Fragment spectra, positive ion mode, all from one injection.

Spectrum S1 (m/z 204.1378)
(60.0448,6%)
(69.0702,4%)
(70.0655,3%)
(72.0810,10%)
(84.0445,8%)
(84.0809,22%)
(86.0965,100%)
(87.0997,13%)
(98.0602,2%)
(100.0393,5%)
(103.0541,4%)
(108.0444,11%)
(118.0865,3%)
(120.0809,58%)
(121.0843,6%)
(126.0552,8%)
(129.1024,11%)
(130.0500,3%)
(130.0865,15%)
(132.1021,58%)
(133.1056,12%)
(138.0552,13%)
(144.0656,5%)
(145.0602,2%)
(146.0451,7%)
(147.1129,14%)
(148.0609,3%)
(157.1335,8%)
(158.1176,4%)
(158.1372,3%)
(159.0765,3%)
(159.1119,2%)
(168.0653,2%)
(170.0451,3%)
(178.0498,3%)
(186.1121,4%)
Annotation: Small ions: 120.0809 C8H10N+, 86.0965 C5H12N+, 84.0809 C5H10N+, 84.0445 C4H6NO+, 72.0810 C4H10N+, 60.0448 C2H6NO+. Commonly read as 120.0809 (phenylalanine immonium), 86.0965 (leucine or isoleucine immonium), 84.0809 (lysine or pipecolate immonium), though other structures fit. tR 0.8 min.

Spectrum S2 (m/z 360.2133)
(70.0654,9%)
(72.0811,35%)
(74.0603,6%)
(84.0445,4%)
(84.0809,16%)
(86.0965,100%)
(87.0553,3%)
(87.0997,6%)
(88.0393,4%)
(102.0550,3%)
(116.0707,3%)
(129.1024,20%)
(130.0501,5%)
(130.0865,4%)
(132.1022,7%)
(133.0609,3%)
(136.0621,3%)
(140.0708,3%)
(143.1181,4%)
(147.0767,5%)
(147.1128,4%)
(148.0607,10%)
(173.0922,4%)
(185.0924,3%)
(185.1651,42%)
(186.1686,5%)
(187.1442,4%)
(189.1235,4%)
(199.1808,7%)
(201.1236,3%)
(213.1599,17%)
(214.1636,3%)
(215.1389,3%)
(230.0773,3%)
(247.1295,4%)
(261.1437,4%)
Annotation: Tentatively Leu-Val-Glu, CC(C)CC(N)C(=O)NC(C(=O)NC(CCC(=O)O)C(=O)O)C(C)C or a related isomer (C16H29N3O6, [M+H]+). Class: Polypeptides. Confidence 0.50. tR 0.8 min.
Candidates for C16H29N3O6 [M+H]+, with the chance of each: Leu-Val-Glu, CC(C)CC(N)C(=O)NC(C(=O)NC(CCC(=O)O)C(=O)O)C(C)C, p=8% | Val-Leu-Glu, CC(C)CC(NC(=O)C(N)C(C)C)C(=O)NC(CCC(=O)O)C(=O)O, p=6% | other, p=86%
Peak formulas, by exact mass: 70.0654 = C4H8N+ | 72.0811 = C4H10N+ | 74.0603 = C3H8NO+ | 84.0445 = C4H6NO+ | 84.0809 = C5H10N+ | 86.0965 = C5H12N+ | 129.1024 = C6H13N2O+ | 130.0501 = C5H8NO3+ | 130.0865 = C6H12NO2+ | 132.1022 = C6H14NO2+ | 147.0767 = C5H11N2O3+ | 148.0607 = C5H10NO4+ | 185.1651 = C10H21N2O+ | 187.1442 = C9H19N2O2+ | 199.1808 = C11H23N2O+ | 213.1599 = C11H21N2O2+ | 261.1437 = C11H21N2O5+ loss of C5H9NO

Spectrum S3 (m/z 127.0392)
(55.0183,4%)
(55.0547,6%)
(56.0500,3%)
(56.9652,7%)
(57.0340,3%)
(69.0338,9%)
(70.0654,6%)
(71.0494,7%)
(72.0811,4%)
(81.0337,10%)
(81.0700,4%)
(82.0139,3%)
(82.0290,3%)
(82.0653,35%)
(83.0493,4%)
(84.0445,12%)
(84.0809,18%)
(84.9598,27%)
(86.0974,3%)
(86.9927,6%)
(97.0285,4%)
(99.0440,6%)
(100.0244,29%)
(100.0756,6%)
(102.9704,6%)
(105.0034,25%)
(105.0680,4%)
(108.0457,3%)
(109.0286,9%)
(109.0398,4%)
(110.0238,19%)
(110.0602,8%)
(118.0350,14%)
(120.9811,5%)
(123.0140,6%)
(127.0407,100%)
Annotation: Mass differences fit H2O to 109.0286, CO to 99.0440, CH2O to 97.0285, CH2O2 to 81.0337. Small ions: 82.0290 C4H4NO+, 57.0340 C3H5O+, 55.0547 C4H7+, 55.0183 C3H3O+. tR 0.8 min.

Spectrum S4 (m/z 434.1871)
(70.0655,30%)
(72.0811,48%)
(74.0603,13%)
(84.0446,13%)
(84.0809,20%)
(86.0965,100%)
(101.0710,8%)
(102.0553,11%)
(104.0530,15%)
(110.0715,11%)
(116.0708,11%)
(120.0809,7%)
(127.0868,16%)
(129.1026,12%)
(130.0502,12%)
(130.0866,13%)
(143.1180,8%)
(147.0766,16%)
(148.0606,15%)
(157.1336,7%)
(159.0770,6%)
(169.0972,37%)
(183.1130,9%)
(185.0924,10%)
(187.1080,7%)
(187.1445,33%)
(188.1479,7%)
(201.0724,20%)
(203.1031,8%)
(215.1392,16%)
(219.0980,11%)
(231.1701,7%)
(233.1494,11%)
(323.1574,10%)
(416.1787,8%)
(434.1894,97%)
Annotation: Small ions: 130.0502 C5H8NO3+, 120.0809 C8H10N+, 116.0708 C5H10NO2+, 102.0553 C4H8NO2+, 101.0710 C4H9N2O+, 86.0965 C5H12N+, 84.0809 C5H10N+, 84.0446 C4H6NO+, 74.0603 C3H8NO+, 72.0811 C4H10N+, 70.0655 C4H8N+. Commonly read as 86.0965 (leucine or isoleucine immonium), 84.0809 (lysine or pipecolate immonium), 70.0655 (proline immonium), though other structures fit. Formula candidates: C16H28N5O9+ (96% of fragment height); C20H28N5O4S+ (100% of fragment height). tR 0.8 min.

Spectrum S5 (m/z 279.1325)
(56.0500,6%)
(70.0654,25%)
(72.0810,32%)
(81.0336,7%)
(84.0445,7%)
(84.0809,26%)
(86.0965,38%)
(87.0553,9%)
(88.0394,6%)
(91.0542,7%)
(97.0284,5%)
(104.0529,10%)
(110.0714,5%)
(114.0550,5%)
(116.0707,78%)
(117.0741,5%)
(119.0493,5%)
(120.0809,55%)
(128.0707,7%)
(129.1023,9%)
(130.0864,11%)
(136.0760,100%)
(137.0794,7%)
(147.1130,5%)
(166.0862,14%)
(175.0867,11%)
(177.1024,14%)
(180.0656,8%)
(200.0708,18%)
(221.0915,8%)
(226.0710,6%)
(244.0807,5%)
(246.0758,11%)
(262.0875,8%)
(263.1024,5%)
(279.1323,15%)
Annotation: Tentatively tyrosyl-proline, NC(Cc1ccc(O)cc1)C(=O)N1CCCC1C(=O)O or a related isomer (C14H18N2O4, [M+H]+). Class: Carboxylic acids and derivatives. Confidence 0.65. tR 0.8 min.
Candidates for C14H18N2O4 [M+H]+, with the chance of each: tyrosyl-proline, NC(Cc1ccc(O)cc1)C(=O)N1CCCC1C(=O)O, p=65% | other, p=35%
Peak formulas, by exact mass: 56.0500 = C3H6N+ | 70.0654 = C4H8N+ | 72.0810 = C4H10N+ | 81.0336 = C5H5O+ | 84.0445 = C4H6NO+ | 84.0809 = C5H10N+ | 86.0965 = C5H12N+ | 87.0553 = C3H7N2O+ | 88.0394 = C3H6NO2+ | 91.0542 = C7H7+ | 97.0284 = C5H5O2+ | 114.0550 = C5H8NO2+ | 116.0707 = C5H10NO2+ | 119.0493 = C8H7O+ | 120.0809 = C8H10N+ | 128.0707 = C6H10NO2+ | 129.1023 = C6H13N2O+ | 130.0864 = C6H12NO2+ | 136.0760 = C8H10NO+ | 147.1130 = C6H15N2O2+ | 166.0862 = C9H12NO2+ | 175.0867 = C10H11N2O+ | 177.1024 = C10H13N2O+ | 180.0656 = C9H10NO3+ loss of C5H9NO | 200.0708 = C12H10NO2+ loss of C2H9NO2 | 221.0915 = C11H13N2O3+ loss of C3H6O | 263.1024 = C13H15N2O4+ loss of CH4 | 279.1323 = C14H19N2O4+ (precursor)

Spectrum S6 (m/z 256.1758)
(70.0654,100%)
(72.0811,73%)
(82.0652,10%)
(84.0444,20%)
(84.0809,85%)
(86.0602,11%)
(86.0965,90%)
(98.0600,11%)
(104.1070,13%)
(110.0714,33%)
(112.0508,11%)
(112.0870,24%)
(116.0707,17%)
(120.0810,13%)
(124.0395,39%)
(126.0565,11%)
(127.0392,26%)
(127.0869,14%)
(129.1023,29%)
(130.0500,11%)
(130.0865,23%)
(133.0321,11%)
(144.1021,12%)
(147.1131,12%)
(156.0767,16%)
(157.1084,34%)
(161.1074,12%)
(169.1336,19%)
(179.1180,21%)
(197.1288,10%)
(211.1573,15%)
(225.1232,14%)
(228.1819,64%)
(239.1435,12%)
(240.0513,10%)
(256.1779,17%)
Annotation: Mass differences fit CO to 228.1819. Small ions: 104.1070 C5H14NO+. tR 0.8 min.

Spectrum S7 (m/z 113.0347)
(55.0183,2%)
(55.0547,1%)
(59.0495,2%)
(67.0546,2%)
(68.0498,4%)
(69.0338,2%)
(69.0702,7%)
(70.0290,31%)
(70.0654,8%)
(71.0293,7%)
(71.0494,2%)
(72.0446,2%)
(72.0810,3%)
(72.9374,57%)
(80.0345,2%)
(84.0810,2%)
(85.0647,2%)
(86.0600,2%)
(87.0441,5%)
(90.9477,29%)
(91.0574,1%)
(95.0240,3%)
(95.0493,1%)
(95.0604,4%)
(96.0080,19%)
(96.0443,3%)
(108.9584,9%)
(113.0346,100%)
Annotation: The ion is C4H5N2O2+. tR 0.8 min.

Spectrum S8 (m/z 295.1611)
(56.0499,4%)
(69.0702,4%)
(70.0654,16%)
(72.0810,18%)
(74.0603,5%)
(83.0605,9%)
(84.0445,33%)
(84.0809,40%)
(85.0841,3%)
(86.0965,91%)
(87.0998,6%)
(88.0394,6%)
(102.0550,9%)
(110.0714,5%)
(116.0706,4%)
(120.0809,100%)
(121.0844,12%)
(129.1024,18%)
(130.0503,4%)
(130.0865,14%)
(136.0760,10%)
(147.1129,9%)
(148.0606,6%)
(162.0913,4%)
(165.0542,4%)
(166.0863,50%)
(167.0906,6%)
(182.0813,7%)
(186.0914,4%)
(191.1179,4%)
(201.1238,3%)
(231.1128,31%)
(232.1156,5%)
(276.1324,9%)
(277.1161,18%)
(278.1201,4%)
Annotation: Small ions: 120.0809 C8H10N+, 102.0550 C4H8NO2+, 88.0394 C3H6NO2+, 86.0965 C5H12N+, 84.0809 C5H10N+, 84.0445 C4H6NO+, 83.0605 C4H7N2+, 72.0810 C4H10N+, 70.0654 C4H8N+. Commonly read as 120.0809 (phenylalanine immonium), 86.0965 (leucine or isoleucine immonium), 84.0809 (lysine or pipecolate immonium), though other structures fit. Formula candidates: C10H23N4O6+ (83% of fragment height). tR 0.8 min.

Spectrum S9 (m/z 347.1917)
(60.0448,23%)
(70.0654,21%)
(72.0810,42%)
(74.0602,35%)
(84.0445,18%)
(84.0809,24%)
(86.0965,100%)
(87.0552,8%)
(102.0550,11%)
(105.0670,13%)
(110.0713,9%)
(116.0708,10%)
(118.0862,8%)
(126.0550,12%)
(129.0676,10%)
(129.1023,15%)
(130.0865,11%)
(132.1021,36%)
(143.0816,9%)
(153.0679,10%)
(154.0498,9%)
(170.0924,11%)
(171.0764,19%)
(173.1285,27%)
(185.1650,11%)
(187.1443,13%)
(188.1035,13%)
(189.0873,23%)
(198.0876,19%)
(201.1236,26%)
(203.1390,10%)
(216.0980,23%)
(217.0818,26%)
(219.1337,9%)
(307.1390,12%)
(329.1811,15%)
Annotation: Likely formula C14H26N4O6 ([M+H]+, ion C14H27N4O6+). Confidence 0.83. tR 0.8 min.
Peak formulas, by exact mass: 60.0448 = C2H6NO+ | 70.0654 = C4H8N+ | 72.0810 = C4H10N+ | 74.0602 = C3H8NO+ | 84.0445 = C4H6NO+ | 84.0809 = C5H10N+ | 86.0965 = C5H12N+ | 87.0552 = C3H7N2O+ | 102.0550 = C4H8NO2+ | 105.0670 = C3H9N2O2+ | 110.0713 = C5H8N3+ | 116.0708 = C5H10NO2+ | 118.0862 = C5H12NO2+ | 126.0550 = C6H8NO2+ | 129.1023 = C6H13N2O+ | 130.0865 = C6H12NO2+ | 132.1021 = C6H14NO2+ | 143.0816 = C6H11N2O2+ | 154.0498 = C7H8NO3+ | 170.0924 = C7H12N3O2+ | 171.0764 = C7H11N2O3+ | 173.1285 = C8H17N2O2+ | 185.1650 = C10H21N2O+ | 187.1443 = C9H19N2O2+ | 188.1035 = C7H14N3O3+ | 189.0873 = C7H13N2O4+ | 198.0876 = C8H12N3O3+ | 201.1236 = C9H17N2O3+ | 203.1390 = C9H19N2O3+ | 216.0980 = C8H14N3O4+ | 217.0818 = C8H13N2O5+ | 219.1337 = C9H19N2O4+ | 329.1811 = C14H25N4O5+ loss of H2O

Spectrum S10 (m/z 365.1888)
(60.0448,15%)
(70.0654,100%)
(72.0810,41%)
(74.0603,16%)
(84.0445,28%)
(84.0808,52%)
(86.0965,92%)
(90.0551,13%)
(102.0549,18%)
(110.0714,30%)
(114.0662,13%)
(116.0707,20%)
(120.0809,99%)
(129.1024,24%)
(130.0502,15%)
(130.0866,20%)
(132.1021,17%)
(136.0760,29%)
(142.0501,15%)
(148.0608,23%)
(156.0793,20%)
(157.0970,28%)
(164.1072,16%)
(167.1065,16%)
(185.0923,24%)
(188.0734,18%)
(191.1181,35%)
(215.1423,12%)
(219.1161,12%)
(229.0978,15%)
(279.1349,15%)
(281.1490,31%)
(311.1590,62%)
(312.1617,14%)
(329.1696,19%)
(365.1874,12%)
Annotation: Likely formula C15H28N2O8 ([M+H]+, ion C15H29N2O8+). This scan alone may not settle the call. Confidence 0.82. tR 0.9 min.
Peak formulas, by exact mass: 60.0448 = C2H6NO+ | 70.0654 = C4H8N+ | 72.0810 = C4H10N+ | 74.0603 = C3H8NO+ | 84.0445 = C4H6NO+ | 84.0808 = C5H10N+ | 86.0965 = C5H12N+ | 90.0551 = C3H8NO2+ | 102.0549 = C4H8NO2+ | 116.0707 = C5H10NO2+ | 120.0809 = C8H10N+ | 129.1024 = C6H13N2O+ | 130.0502 = C5H8NO3+ | 130.0866 = C6H12NO2+ | 132.1021 = C6H14NO2+ | 136.0760 = C8H10NO+ | 142.0501 = C6H8NO3+ | 148.0608 = C5H10NO4+ | 157.0970 = C7H13N2O2+ | 164.1072 = C10H14NO+ | 167.1065 = C10H15O2+ | 185.0923 = C8H13N2O3+ | 191.1181 = C11H15N2O+ | 279.1349 = C14H19N2O4+ loss of CH10O4 | 281.1490 = C14H21N2O4+ loss of CH8O4 | 311.1590 = C15H23N2O5+ loss of 3 H2O | 329.1696 = C15H25N2O6+ loss of 2 H2O

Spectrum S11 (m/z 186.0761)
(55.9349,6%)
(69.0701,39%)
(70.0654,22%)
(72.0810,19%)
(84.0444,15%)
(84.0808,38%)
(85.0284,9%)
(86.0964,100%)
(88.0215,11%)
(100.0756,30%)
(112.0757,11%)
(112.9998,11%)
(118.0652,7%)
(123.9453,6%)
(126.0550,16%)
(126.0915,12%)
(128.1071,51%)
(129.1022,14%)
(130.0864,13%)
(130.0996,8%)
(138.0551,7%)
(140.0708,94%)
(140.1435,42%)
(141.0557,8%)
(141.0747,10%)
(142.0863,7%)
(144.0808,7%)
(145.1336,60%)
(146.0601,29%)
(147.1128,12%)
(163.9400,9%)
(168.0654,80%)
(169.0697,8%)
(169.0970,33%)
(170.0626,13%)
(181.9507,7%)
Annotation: Likely formula C8H11NO4 ([M+H]+, ion C8H12NO4+). Confidence 0.82. tR 0.9 min.
Peak formulas, by exact mass: 69.0701 = C5H9+ | 70.0654 = C4H8N+ | 72.0810 = C4H10N+ | 84.0444 = C4H6NO+ | 84.0808 = C5H10N+ | 85.0284 = C4H5O2+ | 86.0964 = C5H12N+ loss of C3O4 | 100.0756 = C5H10NO+ loss of C3H2O3 | 112.0757 = C6H10NO+ loss of C2H2O3 | 126.0550 = C6H8NO2+ loss of C2H4O2 | 130.0864 = C6H12NO2+ loss of C2O2 | 138.0551 = C7H8NO2+ loss of CH4O2 | 140.0708 = C7H10NO2+ loss of CH2O2 | 141.0557 = C7H9O3+ loss of CH3NO | 142.0863 = C7H12NO2+ loss of CO2 | 168.0654 = C8H10NO3+ loss of H2O

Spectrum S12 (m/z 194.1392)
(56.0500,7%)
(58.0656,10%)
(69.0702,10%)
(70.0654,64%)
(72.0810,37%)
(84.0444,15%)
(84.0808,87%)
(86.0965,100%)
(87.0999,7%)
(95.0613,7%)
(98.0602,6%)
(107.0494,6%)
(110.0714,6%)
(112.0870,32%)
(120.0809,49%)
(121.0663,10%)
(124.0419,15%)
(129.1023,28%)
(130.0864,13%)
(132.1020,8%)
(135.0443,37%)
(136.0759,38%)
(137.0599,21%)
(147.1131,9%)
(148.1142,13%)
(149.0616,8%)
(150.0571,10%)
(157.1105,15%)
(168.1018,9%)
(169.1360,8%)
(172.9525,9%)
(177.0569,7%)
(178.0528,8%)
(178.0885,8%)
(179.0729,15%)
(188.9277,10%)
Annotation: Small ions: 95.0613 C5H7N2+, 86.0965 C5H12N+, 72.0810 C4H10N+, 58.0656 C3H8N+. Commonly read as 86.0965 (leucine or isoleucine immonium), though other structures fit. Formula candidates: C8H20NO4+ (62% of fragment height). tR 0.9 min.

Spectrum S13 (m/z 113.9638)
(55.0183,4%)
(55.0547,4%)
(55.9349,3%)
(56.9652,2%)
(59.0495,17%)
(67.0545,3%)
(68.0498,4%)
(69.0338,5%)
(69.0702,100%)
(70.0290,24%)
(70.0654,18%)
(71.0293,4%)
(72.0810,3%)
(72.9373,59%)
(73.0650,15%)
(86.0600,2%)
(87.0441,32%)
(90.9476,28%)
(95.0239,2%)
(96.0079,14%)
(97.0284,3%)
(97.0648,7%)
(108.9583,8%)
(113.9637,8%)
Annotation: Reads as iron adduct ion (FeC2H4NO+). This scan alone may not settle the call. Confidence 0.95. tR 0.9 min.

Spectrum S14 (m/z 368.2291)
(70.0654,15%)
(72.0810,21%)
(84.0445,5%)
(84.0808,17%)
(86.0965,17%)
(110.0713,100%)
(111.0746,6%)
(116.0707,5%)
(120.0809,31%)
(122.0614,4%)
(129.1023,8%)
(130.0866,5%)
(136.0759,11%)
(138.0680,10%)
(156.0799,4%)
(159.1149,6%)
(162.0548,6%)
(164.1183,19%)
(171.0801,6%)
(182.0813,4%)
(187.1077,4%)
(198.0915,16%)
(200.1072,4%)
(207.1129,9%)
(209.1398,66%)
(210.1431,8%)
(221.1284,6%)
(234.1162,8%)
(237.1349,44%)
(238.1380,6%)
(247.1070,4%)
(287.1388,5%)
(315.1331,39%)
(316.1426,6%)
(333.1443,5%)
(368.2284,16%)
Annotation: Likely formula C17H29N5O4 ([M+H]+, ion C17H30N5O4+). Confidence 0.96. tR 0.9 min.
Candidates for C17H29N5O4 [M+H]+, with the chance of each: CCC(C)C(NC(=O)C(NC(=O)C(N)Cc1cnc[nH]1)C(C)C)C(=O)O, p=17% | CC(C)CC(NC(=O)C(NC(=O)C(N)Cc1cnc[nH]1)C(C)C)C(=O)O, p=6% | other, p=77%
Peak formulas, by exact mass: 70.0654 = C4H8N+ | 72.0810 = C4H10N+ | 84.0445 = C4H6NO+ | 84.0808 = C5H10N+ | 86.0965 = C5H12N+ | 110.0713 = C5H8N3+ | 116.0707 = C5H10NO2+ | 120.0809 = C8H10N+ | 129.1023 = C6H13N2O+ | 130.0866 = C6H12NO2+ | 136.0759 = C8H10NO+ | 156.0799 = C11H10N+ | 162.0548 = C9H8NO2+ | 164.1183 = C9H14N3+ | 171.0801 = C12H11O+ | 182.0813 = C9H12NO3+ | 187.1077 = C8H15N2O3+ | 198.0915 = C13H12NO+ | 200.1072 = C13H14NO+ | 207.1129 = C11H15N2O2+ | 209.1398 = C10H17N4O+ | 221.1284 = C12H17N2O2+ | 237.1349 = C11H17N4O2+ | 368.2284 = C17H30N5O4+ (precursor)

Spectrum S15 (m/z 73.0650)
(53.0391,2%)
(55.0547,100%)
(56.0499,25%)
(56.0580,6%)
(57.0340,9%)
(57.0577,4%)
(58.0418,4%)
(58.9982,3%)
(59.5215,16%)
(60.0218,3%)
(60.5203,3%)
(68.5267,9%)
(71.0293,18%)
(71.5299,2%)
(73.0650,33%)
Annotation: Likely formula C4H8O ([M+H]+, ion C4H9O+). Class: Organooxygen compounds. Confidence 0.99. tR 0.9 min.
Candidates for C4H8O [M+H]+, with the chance of each: 2-methylpropanal, CC(C)C=O, p=39% | Butanone, CCC(C)=O, p=11% | other, p=50%
Peak formulas, by exact mass: 55.0547 = C4H7+ loss of H2O | 57.0340 = C3H5O+ loss of CH4 | 73.0650 = C4H9O+ (precursor)

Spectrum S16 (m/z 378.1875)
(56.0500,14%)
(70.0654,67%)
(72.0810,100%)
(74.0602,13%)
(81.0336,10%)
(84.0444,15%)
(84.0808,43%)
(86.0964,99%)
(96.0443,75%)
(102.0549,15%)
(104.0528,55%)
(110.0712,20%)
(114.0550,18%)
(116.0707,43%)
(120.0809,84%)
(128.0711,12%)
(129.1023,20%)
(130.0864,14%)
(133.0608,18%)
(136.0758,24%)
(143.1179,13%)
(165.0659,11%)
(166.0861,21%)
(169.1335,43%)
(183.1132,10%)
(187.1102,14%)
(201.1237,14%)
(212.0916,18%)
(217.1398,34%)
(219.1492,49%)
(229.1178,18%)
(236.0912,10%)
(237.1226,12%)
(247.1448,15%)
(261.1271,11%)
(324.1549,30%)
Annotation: Mass differences fit 3 H2O to 324.1549. Small ions: 120.0809 C8H10N+, 116.0707 C5H10NO2+, 114.0550 C5H8NO2+, 102.0549 C4H8NO2+, 86.0964 C5H12N+, 84.0808 C5H10N+, 84.0444 C4H6NO+, 74.0602 C3H8NO+, 72.0810 C4H10N+, 70.0654 C4H8N+, 56.0500 C3H6N+. Commonly read as 120.0809 (phenylalanine immonium), 86.0964 (leucine or isoleucine immonium), 84.0808 (lysine or pipecolate immonium), though other structures fit. Formula candidates: C15H28N3O8+ (90% of fragment height). tR 0.9 min.

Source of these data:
Species: Mus musculus
Instrument: Q-Exactive
Preparation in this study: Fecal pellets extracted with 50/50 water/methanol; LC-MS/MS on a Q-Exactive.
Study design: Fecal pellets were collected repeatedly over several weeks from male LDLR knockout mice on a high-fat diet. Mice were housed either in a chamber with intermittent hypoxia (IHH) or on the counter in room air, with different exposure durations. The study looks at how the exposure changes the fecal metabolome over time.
Time: collection 1
Material: feces
Cage: 8
Setting: On counter
Dose: 6 weeks
Treatment: room air control
Medium: high-fat diet
Genotype: LDLR knockout
Extract: 50/50 water/methanol
Latitude and longitude as deposited: 32.84 N, 117.26 W
Study: Mouse Fecal Metabolites
Tags: Mouse, Fecal, Feces
MassIVE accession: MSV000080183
